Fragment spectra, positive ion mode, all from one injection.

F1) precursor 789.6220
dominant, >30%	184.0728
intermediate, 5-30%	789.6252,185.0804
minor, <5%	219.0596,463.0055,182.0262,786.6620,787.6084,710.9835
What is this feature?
Tentatively the lipid PC 36:1 (C44H86NO8P, [M+H]+). What was isolated is the M+1 isotope of that ion. Retention time: 6.0 min.

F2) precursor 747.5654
dominant, >30%	184.0757 [C12H10NO+],605.5438
intermediate, 5-30%	606.5541 [C35H77NO4P+],607.5673,125.0009 [C2H6O4P+],308.2969 [C20H38NO+],339.2983 [C20H39N2O2+],747.5659 [C40H80N2O8P+ (precursor)],379.2473 [C22H35O5+],559.4016,265.2603,548.9138,290.1039 [C15H16NO5+],138.0585,632.9941,667.1652,740.1255,606.4743,462.2962 [C23H45NO6P+],578.5142 [C36H68NO4+],313.2651,124.0271,729.3299,278.0871,316.1051,337.0652,655.5305,687.0076,699.2132,606.9594,706.3776,606.6605,247.2419 [C18H31+],380.2595 [C25H34NO2+],555.2923,578.5526 [C37H72NO3+]
Best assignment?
Tentative composition C40H80N2O8P+. Retention time: 6.8 min.

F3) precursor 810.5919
dominant, >30%	184.0733
intermediate, 5-30%	810.6038,264.2702 [C18H34N+],86.0979,185.0749,146.9825 [C2H5NaO4P+]
minor, <5%	99.0767,605.5491,793.6797,150.0492
What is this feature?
Tentative composition C44H86NNaO8P+. This scan alone may not settle the call. Retention time: 6.9 min.

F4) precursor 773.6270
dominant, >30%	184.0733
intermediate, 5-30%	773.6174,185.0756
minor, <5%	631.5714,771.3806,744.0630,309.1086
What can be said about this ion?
Tentatively the lipid PC O-36:2 (C44H86NO7P, [M+H]+). What was isolated is the M+1 isotope of that ion. Retention time: 7.0 min.

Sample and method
Instrument: impact
Run type: blank
Method: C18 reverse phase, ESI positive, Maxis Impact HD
Study: Malawi Legume Study
Repository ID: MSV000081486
